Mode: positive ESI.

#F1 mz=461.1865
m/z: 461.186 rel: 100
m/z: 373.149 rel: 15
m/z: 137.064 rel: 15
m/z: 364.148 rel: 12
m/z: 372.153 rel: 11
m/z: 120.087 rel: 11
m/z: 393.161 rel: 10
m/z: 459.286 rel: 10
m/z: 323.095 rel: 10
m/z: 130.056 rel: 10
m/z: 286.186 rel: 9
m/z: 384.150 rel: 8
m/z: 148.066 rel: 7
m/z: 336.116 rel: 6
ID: Likely calcium adduct ion: CaC17H38O9Cl+. Confidence 0.52. tR 269 s.

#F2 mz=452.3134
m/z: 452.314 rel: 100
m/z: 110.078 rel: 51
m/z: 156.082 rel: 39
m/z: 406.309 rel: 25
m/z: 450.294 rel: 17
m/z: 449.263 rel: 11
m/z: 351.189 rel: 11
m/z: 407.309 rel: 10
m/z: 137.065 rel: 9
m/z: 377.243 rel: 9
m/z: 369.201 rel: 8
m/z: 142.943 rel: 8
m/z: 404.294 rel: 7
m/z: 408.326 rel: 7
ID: Ion formula C24H42N3O5+; adduct and structure open. This scan alone may not settle the call. tR 272 s.

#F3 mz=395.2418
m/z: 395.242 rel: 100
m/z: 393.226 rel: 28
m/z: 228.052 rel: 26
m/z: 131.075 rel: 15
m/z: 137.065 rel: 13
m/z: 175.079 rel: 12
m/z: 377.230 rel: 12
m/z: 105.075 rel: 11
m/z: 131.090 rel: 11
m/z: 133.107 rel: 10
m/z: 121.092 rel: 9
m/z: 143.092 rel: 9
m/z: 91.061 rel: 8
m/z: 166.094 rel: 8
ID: Best ion formula, uncertain: C20H36NaO6+. This scan alone may not settle the call. tR 273 s.

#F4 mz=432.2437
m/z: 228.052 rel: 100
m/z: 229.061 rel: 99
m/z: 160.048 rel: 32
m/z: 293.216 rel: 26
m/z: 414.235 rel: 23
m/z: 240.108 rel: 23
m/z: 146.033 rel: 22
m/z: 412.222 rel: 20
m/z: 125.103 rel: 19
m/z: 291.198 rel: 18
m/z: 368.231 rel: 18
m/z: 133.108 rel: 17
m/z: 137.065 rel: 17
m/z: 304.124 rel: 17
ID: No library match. No confident formula. Losses from the precursor: H2O to 414.235. tR 276 s.

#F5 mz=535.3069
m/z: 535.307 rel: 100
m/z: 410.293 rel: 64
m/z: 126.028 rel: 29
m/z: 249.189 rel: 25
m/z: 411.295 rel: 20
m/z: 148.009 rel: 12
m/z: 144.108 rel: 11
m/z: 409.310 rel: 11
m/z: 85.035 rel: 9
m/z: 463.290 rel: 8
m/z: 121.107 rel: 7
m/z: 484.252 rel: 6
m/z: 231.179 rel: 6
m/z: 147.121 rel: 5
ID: Best ion formula, uncertain: C25H47N2O8S+. Confidence 0.64. tR 277 s.
Ranked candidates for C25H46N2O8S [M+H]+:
- 0.22 C[N+](C)(C)CC(CC(=O)[O-])OC(=O)CCCCCCCC=CCCCCCC(=O)NCCS(=O)(=O)O (in silico)
- 0.78 other
Assigned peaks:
- 147.121: C8H19S+
- 231.179: C13H27OS+
- 463.290: C22H43N2O6S+ loss of C3H4O2

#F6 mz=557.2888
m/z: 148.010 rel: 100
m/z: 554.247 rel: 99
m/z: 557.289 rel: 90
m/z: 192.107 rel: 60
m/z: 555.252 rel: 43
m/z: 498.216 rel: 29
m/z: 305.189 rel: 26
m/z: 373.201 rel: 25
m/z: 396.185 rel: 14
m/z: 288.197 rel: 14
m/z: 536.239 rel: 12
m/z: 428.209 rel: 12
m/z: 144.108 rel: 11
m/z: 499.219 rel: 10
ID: Best ion formula, uncertain: C25H46N2NaO8S+. Another ion of the same compound would help confirm this. Confidence 0.66. tR 278 s.
Assigned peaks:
- 192.107: C8H18NO2S+
- 396.185: C18H31NNaO5S+
- 498.216: C22H37NNaO8S+ loss of C3H9N
- 557.289: C25H46N2NaO8S+ (precursor)

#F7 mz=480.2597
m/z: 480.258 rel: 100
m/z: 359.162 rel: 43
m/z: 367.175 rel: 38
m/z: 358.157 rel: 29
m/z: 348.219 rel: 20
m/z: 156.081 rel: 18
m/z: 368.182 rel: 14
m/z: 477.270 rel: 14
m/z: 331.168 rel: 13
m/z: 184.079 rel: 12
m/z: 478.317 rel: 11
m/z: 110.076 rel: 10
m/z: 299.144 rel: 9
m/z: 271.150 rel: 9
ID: Best ion formula, uncertain: C23H39NNaO8+. Another ion of the same compound would help confirm this. tR 281 s.

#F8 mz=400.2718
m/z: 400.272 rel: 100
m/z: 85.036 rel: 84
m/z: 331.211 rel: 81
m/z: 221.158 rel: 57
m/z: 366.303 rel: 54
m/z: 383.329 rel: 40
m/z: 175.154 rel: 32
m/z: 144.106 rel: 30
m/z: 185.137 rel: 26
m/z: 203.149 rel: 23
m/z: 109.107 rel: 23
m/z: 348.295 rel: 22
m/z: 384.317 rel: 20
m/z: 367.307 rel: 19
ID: Best ion formula, uncertain: C21H38NO6+. Some main peaks are unassigned, so the spectrum may be mixed. tR 282 s.

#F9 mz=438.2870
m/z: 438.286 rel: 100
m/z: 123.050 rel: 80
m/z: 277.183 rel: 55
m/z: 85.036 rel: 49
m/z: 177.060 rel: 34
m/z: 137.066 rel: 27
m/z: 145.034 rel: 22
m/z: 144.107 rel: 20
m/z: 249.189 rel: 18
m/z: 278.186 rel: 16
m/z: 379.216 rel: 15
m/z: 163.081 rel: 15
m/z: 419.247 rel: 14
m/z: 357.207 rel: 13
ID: Best ion formula, uncertain: C24H40NO6+. This scan alone may not settle the call. tR 283 s.

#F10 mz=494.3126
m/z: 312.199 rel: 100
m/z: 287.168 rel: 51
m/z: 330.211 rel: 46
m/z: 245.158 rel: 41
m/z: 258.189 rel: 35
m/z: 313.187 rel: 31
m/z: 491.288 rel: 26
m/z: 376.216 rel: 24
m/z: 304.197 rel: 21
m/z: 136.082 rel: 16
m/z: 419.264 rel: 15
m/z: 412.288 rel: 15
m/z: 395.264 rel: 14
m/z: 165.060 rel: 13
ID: Best ion formula, uncertain: C27H44NO7+. This spectrum alone may not be enough to confirm it. tR 283 s.

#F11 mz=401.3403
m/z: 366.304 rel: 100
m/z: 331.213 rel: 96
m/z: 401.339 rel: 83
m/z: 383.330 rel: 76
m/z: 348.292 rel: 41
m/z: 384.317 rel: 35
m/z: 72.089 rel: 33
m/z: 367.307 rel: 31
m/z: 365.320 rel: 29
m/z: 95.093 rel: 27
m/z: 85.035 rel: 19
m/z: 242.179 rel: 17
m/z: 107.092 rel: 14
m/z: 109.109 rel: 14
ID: C22H45N2O4+; most likely C22H44N2O4 as [M+H]+. No structure assigned. tR 284 s.

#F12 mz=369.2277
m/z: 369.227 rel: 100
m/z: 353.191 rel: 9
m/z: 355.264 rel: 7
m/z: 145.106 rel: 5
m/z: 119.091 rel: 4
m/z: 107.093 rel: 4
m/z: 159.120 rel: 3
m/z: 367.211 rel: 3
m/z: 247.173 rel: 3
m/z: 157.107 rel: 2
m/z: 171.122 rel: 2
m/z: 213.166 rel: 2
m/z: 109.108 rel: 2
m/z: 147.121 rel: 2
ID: Ion formula C18H34NaO6+; adduct and structure open. Another ion of the same compound would help confirm this. tR 285 s.

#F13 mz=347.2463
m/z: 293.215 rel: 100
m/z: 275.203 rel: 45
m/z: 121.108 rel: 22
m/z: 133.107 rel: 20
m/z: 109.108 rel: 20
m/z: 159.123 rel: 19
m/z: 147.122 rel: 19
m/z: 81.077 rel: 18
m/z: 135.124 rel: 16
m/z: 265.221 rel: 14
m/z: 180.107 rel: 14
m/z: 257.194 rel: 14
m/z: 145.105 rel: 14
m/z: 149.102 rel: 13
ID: C18H35O6+; most likely C18H34O6 as [M+H]+. No structure assigned. tR 286 s.

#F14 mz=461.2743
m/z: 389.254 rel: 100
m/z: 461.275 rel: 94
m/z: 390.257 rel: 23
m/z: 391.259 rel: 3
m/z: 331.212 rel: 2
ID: C21H42NaO9+; most likely C21H42O9 as [M+Na]+. No structure assigned. Confidence 0.78. tR 287 s.
Ranked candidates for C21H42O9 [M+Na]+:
- 0.24 CC(O)COC(C)COC(C)COC(C)COC(C)COC(C)COCCC(=O)O
- 0.11 CC(O)COC(C)COC(C)COC(C)COC(C)COC(C)COC(C)C(=O)O (in silico)
- 0.65 other

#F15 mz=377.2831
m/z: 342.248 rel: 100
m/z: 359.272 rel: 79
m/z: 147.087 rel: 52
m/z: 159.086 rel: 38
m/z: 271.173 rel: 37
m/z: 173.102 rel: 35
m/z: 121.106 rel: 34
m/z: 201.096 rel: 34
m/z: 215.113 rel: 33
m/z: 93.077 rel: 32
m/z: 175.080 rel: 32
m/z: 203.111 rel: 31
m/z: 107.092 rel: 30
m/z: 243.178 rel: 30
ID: Best ion formula, uncertain: C22H37N2O3+. This scan alone may not settle the call. Some main peaks are unassigned, so the spectrum may be mixed. tR 287 s.

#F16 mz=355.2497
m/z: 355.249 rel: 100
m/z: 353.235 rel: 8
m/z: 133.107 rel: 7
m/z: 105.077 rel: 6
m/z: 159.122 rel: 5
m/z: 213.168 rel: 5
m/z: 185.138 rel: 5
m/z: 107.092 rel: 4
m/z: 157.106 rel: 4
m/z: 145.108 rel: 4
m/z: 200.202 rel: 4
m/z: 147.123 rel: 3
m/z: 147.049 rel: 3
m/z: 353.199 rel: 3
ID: Best ion formula, uncertain: C20H35O5+. This scan alone may not settle the call. tR 290 s.

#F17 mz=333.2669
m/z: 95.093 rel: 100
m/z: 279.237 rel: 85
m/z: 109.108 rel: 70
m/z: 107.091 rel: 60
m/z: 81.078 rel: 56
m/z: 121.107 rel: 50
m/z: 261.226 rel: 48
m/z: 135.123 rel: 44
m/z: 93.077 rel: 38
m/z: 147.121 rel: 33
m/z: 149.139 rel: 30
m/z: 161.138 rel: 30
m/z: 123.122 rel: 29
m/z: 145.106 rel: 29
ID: C18H37O5+; most likely C18H36O5 as [M+H]+. No structure assigned. Some main peaks are unassigned, so the spectrum may be mixed. tR 290 s.

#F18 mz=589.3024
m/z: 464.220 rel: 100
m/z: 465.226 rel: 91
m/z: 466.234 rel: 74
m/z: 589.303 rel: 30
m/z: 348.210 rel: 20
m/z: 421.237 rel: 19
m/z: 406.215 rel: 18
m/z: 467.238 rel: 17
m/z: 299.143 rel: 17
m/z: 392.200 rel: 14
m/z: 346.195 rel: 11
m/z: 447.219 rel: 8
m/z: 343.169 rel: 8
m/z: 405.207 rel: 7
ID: C33H41N4O6+; most likely C33H40N4O6 as [M+H]+. No structure assigned. Likely class: Tetrapyrroles and derivatives. Confidence 0.87. tR 292 s.
Ranked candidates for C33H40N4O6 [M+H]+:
- 0.13 CC=C1C(=CC2=NC(=Cc3[nH]c(CC4NC(=O)C(CC)=C4C)c(C)c3CCC(=O)O)C(CCC(=O)O)=C2C)NC(=O)C1C (in silico)
- 0.87 other
Assigned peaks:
- 346.195: C22H24N3O+
- 348.210: C22H26N3O+
- 406.215: C24H28N3O3+
- 447.219: C28H31O5+
- 464.220: C26H30N3O5+
- 465.226: C28H33O6+
- 466.234: C26H32N3O5+
- 589.303: C33H41N4O6+ (precursor)

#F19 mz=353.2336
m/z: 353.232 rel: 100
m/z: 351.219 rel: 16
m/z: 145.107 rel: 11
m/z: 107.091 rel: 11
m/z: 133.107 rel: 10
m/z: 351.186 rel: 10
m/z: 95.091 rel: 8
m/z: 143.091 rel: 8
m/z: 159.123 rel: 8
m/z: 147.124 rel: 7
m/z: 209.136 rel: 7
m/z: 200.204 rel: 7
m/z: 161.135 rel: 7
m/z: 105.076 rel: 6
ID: Best ion formula, uncertain: C20H33O5+. tR 294 s.

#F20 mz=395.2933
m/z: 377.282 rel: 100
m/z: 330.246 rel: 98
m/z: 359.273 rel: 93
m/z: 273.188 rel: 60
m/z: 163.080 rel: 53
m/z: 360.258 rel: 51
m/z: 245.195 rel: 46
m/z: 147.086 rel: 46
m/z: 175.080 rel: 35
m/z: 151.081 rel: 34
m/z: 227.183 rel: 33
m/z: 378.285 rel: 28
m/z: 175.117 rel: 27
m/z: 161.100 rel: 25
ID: Ion formula C22H39N2O4+; adduct and structure open. This scan alone may not settle the call. Some main peaks are unassigned, so the spectrum may be mixed. tR 295 s.

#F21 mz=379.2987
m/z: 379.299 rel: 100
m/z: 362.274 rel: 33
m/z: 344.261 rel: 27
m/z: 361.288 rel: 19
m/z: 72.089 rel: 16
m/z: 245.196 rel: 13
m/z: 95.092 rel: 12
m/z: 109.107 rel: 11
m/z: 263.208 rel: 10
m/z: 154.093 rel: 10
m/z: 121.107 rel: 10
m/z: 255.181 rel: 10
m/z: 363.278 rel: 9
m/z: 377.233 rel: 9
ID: Best ion formula, uncertain: C22H39N2O3+. This scan alone may not settle the call. tR 297 s.

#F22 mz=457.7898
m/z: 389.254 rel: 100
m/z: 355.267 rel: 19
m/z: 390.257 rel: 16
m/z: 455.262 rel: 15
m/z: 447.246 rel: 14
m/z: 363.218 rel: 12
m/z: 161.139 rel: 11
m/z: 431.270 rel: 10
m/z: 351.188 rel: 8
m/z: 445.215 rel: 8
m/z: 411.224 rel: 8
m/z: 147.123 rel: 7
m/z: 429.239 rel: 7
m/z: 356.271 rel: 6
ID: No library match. No confident formula. By mass alone: 161.139 C6H17N4O+. tR 300 s.

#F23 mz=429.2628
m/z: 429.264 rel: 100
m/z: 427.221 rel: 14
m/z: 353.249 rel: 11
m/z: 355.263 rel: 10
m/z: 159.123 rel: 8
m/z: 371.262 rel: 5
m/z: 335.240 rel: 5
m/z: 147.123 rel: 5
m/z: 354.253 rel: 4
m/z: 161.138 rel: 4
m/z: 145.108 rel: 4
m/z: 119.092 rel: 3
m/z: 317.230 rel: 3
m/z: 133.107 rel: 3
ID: C24H38NaO5+; most likely C24H38O5 as [M+Na]+. No structure assigned. tR 304 s.

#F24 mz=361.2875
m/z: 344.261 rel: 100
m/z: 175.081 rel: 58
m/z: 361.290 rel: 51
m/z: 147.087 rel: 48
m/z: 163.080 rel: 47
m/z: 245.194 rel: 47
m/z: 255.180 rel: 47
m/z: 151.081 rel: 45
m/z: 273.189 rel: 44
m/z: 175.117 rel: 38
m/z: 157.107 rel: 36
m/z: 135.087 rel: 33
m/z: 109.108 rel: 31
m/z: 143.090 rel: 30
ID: Best ion formula, uncertain: C22H37N2O2+. Some main peaks are unassigned, so the spectrum may be mixed. tR 304 s.

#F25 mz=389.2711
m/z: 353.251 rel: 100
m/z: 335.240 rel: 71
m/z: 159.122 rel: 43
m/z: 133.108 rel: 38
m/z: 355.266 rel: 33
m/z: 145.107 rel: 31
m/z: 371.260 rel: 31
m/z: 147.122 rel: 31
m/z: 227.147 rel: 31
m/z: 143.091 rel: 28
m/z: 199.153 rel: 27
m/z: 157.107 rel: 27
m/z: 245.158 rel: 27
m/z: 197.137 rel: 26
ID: C24H37O4+; most likely C24H36O4 as [M+H]+. No structure assigned. Some main peaks are unassigned, so the spectrum may be mixed. tR 305 s.

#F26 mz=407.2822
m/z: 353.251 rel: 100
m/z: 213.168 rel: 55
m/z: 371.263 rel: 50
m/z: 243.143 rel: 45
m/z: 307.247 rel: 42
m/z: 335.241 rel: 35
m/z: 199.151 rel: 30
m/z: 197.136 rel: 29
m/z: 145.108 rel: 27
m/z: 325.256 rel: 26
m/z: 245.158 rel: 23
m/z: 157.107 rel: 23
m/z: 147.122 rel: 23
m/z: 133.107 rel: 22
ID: Best ion formula, uncertain: C24H39O5+. This scan alone may not settle the call. tR 307 s.

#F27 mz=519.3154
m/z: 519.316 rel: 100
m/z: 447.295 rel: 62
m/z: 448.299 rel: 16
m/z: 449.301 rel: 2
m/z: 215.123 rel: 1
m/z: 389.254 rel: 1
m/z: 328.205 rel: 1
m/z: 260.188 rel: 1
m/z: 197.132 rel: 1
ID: C24H48NaO10+; most likely C24H48O10 as [M+Na]+. No structure assigned. Likely class: Carboxylic acids and derivatives. Confidence 0.85. tR 308 s.
Ranked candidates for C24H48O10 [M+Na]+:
- 0.22 CC(O)COC(C)COC(C)COC(C)COC(C)COC(C)COC(C)COCCC(=O)O
- 0.04 CC(O)COC(C)COC(C)COC(C)COC(C)COC(C)COC(C)COC(C)C(=O)O (in silico)
- 0.03 CCCCCCCOCCOCCOCCOCCOCCOCCOCCOCCC(=O)O
- 0.03 CC(CO)OCC(C)OCC(C)OCC(C)OCC(C)OCC(C)OCC(C)OCCC(=O)O (in silico)
- 0.68 other

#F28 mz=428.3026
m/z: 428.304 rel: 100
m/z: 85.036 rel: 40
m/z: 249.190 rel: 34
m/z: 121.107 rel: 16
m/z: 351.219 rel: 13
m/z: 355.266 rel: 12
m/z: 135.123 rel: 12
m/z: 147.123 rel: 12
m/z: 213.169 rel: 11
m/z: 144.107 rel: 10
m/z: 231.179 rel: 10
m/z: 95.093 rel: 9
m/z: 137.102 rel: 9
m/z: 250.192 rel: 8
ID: Best ion formula, uncertain: C23H42NO6+. This scan alone may not settle the call. tR 309 s.

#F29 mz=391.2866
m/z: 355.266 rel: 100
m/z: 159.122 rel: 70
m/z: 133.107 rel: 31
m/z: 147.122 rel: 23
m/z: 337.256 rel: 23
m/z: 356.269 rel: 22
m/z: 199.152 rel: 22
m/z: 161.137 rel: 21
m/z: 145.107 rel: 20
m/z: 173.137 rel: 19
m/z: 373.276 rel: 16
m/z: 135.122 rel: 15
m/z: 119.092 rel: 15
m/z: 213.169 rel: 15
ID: Ion formula C24H39O4+; adduct and structure open. This scan alone may not settle the call. Some main peaks are unassigned, so the spectrum may be mixed. tR 310 s.

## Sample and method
Species: Mus musculus
Mass spectrometer: impact
Sample: health: Chagas disease (infected); treatment: Trypanosoma cruzi infection (CL+Luc); latitude and longitude as deposited: 32.84 N, 117.26 W; extract: 50% methanol; material: feces; infection phase: post; time: day 10 post-infection; method: LC-MS C18 positive ESI, maXis Impact
Keywords: Chagas, fecal, Trypanosoma cruzi
